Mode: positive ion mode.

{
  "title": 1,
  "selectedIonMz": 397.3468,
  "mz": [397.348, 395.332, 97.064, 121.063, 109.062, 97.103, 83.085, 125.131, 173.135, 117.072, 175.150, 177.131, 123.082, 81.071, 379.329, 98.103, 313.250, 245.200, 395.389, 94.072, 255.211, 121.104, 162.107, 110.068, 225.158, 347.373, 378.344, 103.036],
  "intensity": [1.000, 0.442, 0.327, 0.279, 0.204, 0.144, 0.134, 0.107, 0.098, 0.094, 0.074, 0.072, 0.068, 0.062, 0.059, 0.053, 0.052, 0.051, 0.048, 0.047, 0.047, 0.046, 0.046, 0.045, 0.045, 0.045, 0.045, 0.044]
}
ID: Best ion formula, uncertain: C28H45O+. RT 8.5 min.

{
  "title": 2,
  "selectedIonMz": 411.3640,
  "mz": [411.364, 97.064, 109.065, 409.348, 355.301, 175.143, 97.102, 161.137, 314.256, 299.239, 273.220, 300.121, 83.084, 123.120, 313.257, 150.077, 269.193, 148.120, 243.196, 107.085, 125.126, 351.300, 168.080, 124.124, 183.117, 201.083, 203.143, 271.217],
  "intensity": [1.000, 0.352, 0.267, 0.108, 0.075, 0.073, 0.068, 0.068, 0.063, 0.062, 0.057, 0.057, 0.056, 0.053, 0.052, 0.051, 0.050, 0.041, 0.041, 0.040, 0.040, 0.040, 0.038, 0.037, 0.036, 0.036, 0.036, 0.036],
  "assignment": ["precursor", "C6H9O+", "C7H9O+", "", "C25H39O+", "", "C7H13+", "", "", "C21H31O+", "", "", "", "", "", "", "", "", "", "C8H11+", "", "", "", "", "C14H15+", "", "C14H19O+", ""]
}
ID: Best ion formula, uncertain: C29H47O+. Likely class: Steroids and steroid derivatives. RT 8.6 min.
Ranked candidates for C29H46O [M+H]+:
Stigmasta-4,22-dien-3-one, CCC(C=CC(C)C1CCC2C3CCC4=CC(=O)CCC4(C)C3CCC12C)C(C)C (0.11)
C=C(CCC(C)C1CCC2C3CCC4=CC(=O)CCC4(C)C3CCC12C)C(C)(C)C (0.06)
CC=C(CCC(C)C1CCC2C3CCC4=CC(=O)CCC4(C)C3CCC12C)C(C)C (0.05)
CCC1=CC2=CC(=O)CCC2(C)C2CCC3(C)C(C(C)CCCC(C)C)CCC3C12 (0.04)
C=C(C)C(C)(C)CCC(C)C1CCC2C3CCC4=CC(=O)CCC4(C)C3CCC12C (0.04)
none of these (0.70)

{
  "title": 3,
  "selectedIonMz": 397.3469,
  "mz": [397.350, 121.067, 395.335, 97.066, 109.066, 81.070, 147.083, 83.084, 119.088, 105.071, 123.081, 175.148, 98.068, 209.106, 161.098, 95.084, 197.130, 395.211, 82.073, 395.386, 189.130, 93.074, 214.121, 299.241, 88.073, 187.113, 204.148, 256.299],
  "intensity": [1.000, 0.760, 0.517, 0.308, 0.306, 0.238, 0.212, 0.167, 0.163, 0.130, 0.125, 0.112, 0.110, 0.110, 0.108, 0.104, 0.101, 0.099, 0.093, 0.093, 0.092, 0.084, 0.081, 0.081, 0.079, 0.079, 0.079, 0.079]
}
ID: The ion is C28H45O+. A better scan would help confirm this. RT 8.5 min.

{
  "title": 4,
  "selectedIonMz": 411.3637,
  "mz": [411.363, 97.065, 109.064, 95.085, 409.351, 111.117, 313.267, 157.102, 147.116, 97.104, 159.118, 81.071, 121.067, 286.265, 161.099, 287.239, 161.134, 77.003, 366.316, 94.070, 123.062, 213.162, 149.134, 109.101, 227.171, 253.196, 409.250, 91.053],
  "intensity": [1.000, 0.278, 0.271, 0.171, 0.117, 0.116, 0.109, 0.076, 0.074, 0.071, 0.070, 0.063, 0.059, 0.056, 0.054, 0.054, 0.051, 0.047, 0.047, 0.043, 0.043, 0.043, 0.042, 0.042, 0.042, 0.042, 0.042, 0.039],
  "assignment": ["precursor", "C6H9O+", "C7H9O+", "C7H11+", "", "C8H15+", "", "C12H13+", "", "", "C12H15+", "C6H9+", "", "C21H34+•", "", "C20H31O+", "", "", "", "", "", "", "", "C8H13+", "", "C19H25+", "", ""]
}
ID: Best ion formula, uncertain: C29H47O+. Likely class: Steroids and steroid derivatives. RT 8.6 min.
Ranked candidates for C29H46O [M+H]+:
Stigmasta-4,22-dien-3-one, CCC(C=CC(C)C1CCC2C3CCC4=CC(=O)CCC4(C)C3CCC12C)C(C)C (0.10)
C=C(CCC(C)C1CCC2C3CCC4=CC(=O)CCC4(C)C3CCC12C)C(C)(C)C (0.06)
C=C(C)C(C)(C)CCC(C)C1CCC2C3CCC4=CC(=O)CCC4(C)C3CCC12C (0.06)
CCC(=CCC(C)C)C(C)C1CCC2C3CCC4=CC(=O)CCC4(C)C3CCC12C (0.04)
none of these (0.74)

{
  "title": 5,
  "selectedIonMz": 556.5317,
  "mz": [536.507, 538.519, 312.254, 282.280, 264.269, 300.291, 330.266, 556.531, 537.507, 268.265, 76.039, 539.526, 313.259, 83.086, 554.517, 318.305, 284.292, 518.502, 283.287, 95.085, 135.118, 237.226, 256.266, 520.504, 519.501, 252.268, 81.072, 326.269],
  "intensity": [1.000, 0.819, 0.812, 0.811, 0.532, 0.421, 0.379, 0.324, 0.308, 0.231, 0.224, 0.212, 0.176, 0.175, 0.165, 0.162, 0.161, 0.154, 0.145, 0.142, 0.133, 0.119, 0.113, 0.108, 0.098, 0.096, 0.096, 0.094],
  "assignment": ["", "C34H68NO3+", "", "C18H36NO+", "C18H34N+", "C18H38NO2+", "C18H36NO4+", "precursor", "", "C17H34NO+", "C2H6NO2+", "", "", "C6H11+", "", "", "", "", "", "C7H11+", "", "", "C16H34NO+", "", "", "C17H34N+", "", ""]
}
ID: The ion is C34H70NO4+. RT 8.5 min.

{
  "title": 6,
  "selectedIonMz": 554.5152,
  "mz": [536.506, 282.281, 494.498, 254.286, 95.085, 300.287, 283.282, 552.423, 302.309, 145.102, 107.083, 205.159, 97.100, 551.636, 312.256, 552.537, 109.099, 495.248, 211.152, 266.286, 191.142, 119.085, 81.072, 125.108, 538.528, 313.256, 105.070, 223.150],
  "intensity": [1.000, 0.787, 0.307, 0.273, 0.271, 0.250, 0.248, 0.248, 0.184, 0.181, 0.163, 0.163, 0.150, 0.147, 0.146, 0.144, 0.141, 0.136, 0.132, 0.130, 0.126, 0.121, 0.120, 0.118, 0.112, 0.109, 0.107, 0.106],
  "assignment": ["C34H66NO3+", "C18H36NO+", "C32H64NO2+", "C17H36N+", "C7H11+", "", "", "", "", "C11H13+", "", "C14H21O+", "C7H13+", "", "C18H34NO3+", "", "", "", "", "C18H36N+", "", "C9H11+", "", "", "", "", "C8H9+", ""]
}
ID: Tentatively the lipid Cer 34:1;O3 (C34H67NO4, [M+H]+). RT 8.6 min.

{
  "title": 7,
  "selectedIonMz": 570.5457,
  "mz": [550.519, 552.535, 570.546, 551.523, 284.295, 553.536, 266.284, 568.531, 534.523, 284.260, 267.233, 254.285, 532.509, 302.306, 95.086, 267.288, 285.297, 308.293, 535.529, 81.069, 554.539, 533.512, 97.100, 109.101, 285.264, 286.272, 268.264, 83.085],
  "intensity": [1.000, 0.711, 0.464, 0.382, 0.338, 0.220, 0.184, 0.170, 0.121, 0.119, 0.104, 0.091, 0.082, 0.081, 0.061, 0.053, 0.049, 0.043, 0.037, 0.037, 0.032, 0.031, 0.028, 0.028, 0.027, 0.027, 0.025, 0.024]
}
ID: The ion is C35H72NO4+. RT 8.5 min.

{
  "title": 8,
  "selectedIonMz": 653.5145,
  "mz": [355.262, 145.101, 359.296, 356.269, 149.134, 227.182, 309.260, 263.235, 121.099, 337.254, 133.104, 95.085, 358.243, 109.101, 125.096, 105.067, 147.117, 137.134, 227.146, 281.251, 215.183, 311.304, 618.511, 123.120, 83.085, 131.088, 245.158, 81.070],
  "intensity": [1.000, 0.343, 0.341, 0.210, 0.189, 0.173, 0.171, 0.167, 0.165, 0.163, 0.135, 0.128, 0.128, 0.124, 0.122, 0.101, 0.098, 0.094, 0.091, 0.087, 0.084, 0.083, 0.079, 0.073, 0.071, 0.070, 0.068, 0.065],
  "assignment": ["C24H35O2+", "C11H13+", "C24H39O2+", "", "C11H17+", "C17H23+", "C23H33+", "", "", "C24H33O+", "", "C7H11+", "", "C8H13+", "C8H13O+", "", "C11H15+", "", "", "", "", "", "", "", "C6H11+", "", "", "C6H9+"]
}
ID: Ion C42H69O5+, likely [M+H]+ of C42H68O5; structure open. A better scan would help confirm this. RT 8.5 min.
Ranked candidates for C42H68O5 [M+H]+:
CCCCCC=CCC=CCCCCCCCC(=O)OC1CCC2(C)C(CCC3C2CC(=O)C2(C)C(C(C)CCC(=O)O)CCC32)C1 (in silico) (0.17)
none of these (0.83)

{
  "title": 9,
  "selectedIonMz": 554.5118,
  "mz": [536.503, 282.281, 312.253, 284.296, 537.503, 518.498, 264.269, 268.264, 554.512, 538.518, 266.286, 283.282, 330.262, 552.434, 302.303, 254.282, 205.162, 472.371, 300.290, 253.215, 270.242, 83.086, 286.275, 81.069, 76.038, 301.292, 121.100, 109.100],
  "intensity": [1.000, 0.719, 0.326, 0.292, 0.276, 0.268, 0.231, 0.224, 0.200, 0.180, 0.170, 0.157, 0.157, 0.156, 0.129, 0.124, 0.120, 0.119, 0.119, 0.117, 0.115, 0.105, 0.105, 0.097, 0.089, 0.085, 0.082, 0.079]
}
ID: Mass differences fit H2O to 536.503. Small ions: 83.086 C6H11+, 81.069 C6H9+. RT 8.5 min.

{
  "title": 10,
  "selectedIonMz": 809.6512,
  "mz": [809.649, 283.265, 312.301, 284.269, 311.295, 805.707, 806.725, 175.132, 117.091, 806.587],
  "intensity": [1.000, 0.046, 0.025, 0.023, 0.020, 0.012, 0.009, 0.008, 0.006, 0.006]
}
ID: Best ion formula, uncertain: C46H90NaO9+. This ion alone may not settle the call. RT 8.6 min.

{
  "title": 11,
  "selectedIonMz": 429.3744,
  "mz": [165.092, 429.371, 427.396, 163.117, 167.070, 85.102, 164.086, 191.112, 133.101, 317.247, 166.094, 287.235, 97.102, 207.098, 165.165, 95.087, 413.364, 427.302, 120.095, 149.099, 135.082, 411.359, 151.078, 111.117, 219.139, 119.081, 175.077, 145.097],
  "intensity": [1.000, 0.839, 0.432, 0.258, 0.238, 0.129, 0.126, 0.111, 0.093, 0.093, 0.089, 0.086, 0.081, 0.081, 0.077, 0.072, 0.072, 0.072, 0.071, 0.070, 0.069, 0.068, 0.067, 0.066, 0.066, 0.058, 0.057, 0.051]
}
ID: The ion is C29H49O2+. RT 8.5 min.

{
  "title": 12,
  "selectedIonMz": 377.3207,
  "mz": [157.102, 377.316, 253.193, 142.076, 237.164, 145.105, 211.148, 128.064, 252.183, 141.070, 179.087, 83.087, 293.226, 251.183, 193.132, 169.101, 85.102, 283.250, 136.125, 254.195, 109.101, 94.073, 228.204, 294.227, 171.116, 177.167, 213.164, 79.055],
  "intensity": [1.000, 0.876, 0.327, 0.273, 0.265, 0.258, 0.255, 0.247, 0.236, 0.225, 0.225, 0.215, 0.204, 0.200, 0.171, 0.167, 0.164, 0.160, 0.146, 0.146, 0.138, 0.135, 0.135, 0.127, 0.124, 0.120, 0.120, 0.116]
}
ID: Small ions: 157.102 C12H13+, 141.070 C11H9+, 109.101 C8H13+, 85.102 C6H13+, 79.055 C6H7+. RT 8.7 min.

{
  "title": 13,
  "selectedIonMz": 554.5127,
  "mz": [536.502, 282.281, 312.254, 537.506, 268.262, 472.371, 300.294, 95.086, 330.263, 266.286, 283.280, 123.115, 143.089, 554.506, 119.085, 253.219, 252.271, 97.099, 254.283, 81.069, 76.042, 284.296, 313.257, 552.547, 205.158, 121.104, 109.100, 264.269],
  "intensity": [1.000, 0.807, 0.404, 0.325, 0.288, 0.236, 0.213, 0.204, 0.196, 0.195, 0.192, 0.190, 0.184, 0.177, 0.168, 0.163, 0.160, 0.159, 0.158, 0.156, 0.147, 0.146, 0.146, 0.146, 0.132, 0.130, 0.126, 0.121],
  "assignment": ["C34H66NO3+", "C18H36NO+", "C18H34NO3+", "", "", "", "", "C7H11+", "C18H36NO4+", "C18H36N+", "", "", "", "", "C9H11+", "", "", "", "", "C6H9+", "", "C18H38NO+", "", "", "", "", "", "C18H34N+"]
}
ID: Best ion formula, uncertain: C34H68NO4+. RT 8.5 min.

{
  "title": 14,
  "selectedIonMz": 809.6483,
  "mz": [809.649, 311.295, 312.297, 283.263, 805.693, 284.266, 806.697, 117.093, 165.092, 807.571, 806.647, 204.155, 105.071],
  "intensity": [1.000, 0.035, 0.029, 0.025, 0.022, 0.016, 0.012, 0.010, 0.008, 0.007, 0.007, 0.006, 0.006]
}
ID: Best ion formula, uncertain: C46H90NaO9+. This ion alone may not settle the call. RT 8.6 min.

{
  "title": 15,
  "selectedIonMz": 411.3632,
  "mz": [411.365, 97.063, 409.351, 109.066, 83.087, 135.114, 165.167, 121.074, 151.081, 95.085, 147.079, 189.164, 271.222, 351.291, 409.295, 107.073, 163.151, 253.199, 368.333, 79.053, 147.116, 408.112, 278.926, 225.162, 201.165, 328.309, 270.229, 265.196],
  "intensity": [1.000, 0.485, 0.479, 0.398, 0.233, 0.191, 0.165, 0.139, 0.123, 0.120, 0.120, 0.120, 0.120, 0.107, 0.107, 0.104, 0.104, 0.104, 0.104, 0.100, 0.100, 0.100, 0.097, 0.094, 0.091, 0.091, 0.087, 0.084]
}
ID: Best ion formula, uncertain: C29H47O+. RT 8.6 min.

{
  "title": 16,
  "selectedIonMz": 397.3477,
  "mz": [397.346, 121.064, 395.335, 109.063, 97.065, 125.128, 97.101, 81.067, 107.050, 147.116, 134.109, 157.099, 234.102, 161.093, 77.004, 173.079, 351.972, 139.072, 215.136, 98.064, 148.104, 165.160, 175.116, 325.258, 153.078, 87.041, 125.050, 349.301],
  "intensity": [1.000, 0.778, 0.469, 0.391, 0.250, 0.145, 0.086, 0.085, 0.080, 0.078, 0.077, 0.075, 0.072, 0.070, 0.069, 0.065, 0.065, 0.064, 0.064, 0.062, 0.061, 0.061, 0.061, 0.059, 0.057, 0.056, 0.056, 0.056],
  "assignment": ["precursor", "C8H9O+", "", "", "C6H9O+", "", "C7H13+", "", "C7H7O+", "", "", "", "", "", "", "", "", "", "", "", "", "", "", "", "", "", "", ""]
}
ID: Best ion formula, uncertain: C28H45O+. RT 8.5 min.
Ranked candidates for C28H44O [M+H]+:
CC(C)C(C)C=CC(C)C1CCC2C3CCC4=CC(=O)CCC4(C)C3CCC12C (0.14)
CC(C)=C(C)CCC(C)C1CCC2C3CCC4=CC(=O)CCC4(C)C3CCC12C (0.08)
C=CC(C)CCCC(C)C1CCC2C3CCC4=CC(=O)CCC4(C)C3CCC12C (0.06)
Ergosta-4,24(28)-dien-3-one, C=C(CCC(C)C1CCC2C3CCC4=CC(=O)CCC4(C)C3CCC12C)C(C)C (0.05)
C=C(C)C(C)CCC(C)C1CCC2C3CCC4=CC(=O)CCC4(C)C3CCC12C (0.04)
none of these (0.63)

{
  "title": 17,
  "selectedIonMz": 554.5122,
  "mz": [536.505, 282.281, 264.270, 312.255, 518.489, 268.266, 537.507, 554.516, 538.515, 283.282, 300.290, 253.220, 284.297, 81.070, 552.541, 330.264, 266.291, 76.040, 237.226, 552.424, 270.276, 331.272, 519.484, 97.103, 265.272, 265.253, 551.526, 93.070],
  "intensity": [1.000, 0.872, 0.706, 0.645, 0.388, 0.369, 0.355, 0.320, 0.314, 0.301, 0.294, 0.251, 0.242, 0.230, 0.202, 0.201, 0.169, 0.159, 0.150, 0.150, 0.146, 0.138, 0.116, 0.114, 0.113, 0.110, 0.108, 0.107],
  "assignment": ["C34H66NO3+", "C18H36NO+", "C18H34N+", "C18H34NO3+", "", "C17H34NO+", "", "precursor", "", "", "C18H38NO2+", "", "C18H38NO+", "C6H9+", "", "C18H36NO4+", "", "C2H6NO2+", "", "", "", "", "", "", "", "C18H33O+", "", "C7H9+"]
}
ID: Best ion formula, uncertain: C34H68NO4+. A better scan would help confirm this. RT 8.5 min.

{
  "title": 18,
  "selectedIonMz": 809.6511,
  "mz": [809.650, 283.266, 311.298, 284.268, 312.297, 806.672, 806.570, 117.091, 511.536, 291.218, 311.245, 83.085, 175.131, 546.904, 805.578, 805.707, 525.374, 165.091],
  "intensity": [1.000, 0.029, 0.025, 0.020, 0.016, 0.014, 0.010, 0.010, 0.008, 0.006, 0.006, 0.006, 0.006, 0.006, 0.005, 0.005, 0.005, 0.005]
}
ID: Best ion formula, uncertain: C46H90NaO9+. This ion alone may not settle the call. RT 8.6 min.

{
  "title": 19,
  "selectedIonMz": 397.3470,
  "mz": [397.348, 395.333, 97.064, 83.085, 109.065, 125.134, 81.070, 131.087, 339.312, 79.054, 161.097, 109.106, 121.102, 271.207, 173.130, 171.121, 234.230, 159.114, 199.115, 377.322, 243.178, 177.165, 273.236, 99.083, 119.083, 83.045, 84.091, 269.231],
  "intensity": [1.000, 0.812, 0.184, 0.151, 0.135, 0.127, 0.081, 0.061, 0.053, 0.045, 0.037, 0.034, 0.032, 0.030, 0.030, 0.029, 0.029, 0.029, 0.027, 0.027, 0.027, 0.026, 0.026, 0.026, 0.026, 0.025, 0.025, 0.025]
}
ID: Ion C28H45O+, likely [M+H]+ of C28H44O; structure open. RT 8.6 min.

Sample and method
Source: Homo sapiens
MS platform: maXis
Study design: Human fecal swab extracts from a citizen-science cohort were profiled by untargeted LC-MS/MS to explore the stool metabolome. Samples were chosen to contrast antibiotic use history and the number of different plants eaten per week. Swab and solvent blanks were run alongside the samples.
Material: feces (swab extract)
Extract: 90% ethanol
Dataset: AMG 500 09202016
MassIVE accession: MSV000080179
